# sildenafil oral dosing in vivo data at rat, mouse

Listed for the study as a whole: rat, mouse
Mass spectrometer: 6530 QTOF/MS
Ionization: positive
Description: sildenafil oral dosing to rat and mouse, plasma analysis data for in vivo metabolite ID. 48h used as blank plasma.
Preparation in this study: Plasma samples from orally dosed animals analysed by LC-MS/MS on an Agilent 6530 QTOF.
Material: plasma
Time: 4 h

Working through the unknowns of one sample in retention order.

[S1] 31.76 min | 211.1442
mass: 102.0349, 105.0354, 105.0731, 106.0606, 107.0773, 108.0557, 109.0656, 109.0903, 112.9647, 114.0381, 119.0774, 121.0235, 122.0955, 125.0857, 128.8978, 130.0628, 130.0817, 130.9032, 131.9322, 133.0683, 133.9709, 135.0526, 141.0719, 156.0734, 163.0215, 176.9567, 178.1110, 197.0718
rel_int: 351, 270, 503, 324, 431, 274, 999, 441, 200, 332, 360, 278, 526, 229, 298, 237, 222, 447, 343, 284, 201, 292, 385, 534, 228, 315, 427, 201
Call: Tentative composition C11H19N2O2+. Much of the strong signal is not assigned to this ion.

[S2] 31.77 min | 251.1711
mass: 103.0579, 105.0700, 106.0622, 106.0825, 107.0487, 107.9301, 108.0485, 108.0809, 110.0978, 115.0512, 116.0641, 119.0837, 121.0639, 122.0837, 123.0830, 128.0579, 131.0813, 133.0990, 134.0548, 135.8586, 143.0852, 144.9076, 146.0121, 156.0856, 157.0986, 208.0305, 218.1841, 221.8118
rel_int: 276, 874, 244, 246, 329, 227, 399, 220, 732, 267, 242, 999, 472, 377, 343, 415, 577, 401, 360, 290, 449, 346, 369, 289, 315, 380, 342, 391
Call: Low-mass fragments fit 131.0813 C5H11N2O2+.

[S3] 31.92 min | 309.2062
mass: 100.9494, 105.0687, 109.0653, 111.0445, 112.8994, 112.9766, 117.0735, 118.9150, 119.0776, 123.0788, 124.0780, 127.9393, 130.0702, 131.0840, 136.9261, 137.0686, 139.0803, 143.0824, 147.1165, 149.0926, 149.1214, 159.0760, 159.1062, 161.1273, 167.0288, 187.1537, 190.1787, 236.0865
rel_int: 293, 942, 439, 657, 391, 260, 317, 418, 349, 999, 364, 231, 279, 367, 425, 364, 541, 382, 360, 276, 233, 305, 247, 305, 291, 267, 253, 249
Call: Tentative composition C18H29O4+. Much of the strong signal is not assigned to this ion.

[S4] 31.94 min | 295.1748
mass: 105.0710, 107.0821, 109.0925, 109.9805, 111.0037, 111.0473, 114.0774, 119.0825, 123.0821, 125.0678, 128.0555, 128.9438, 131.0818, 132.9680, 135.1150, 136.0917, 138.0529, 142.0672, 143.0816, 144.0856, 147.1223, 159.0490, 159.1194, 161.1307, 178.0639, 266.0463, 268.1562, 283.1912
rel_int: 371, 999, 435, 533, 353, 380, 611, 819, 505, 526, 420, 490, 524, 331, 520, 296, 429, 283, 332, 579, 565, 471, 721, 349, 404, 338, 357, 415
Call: Low-mass fragments fit 143.0816 C6H11N2O2+, 131.0818 C5H11N2O2+.

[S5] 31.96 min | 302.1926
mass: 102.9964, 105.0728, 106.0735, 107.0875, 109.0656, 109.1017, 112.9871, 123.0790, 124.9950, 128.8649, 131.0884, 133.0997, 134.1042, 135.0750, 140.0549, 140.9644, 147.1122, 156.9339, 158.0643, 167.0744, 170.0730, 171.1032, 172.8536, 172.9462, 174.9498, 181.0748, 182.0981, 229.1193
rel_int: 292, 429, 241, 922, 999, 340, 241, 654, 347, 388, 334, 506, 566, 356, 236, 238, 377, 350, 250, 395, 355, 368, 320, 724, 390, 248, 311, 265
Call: Low-mass fragments fit 109.1017 C8H13+.

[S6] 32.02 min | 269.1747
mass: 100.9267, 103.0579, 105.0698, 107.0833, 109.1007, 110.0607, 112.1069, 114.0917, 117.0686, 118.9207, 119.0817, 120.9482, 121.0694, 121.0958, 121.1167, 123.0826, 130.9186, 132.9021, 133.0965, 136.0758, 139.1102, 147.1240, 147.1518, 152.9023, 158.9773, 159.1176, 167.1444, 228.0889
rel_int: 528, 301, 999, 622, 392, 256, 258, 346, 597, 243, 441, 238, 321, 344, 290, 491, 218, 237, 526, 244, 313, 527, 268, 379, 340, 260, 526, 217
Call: Tentative composition C15H25O4+. Much of the strong signal is not assigned to this ion.

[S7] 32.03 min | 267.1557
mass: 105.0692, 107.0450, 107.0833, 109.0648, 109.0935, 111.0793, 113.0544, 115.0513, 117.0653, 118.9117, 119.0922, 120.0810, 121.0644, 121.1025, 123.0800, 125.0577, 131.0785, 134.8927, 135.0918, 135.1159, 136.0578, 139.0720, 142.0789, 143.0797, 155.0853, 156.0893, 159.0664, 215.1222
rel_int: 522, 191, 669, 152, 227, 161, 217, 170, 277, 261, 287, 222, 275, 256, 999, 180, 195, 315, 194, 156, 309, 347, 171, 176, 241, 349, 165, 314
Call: Unassigned.

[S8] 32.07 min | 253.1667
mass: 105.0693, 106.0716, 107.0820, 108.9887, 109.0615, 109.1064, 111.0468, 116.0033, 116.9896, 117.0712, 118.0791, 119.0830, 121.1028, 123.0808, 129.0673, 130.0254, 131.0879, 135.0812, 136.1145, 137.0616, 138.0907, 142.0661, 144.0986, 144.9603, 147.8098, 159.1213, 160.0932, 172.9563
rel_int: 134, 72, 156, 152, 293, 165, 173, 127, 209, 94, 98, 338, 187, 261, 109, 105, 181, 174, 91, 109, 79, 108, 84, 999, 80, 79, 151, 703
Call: Low-mass fragments fit 107.0820 C3H11N2O2+.
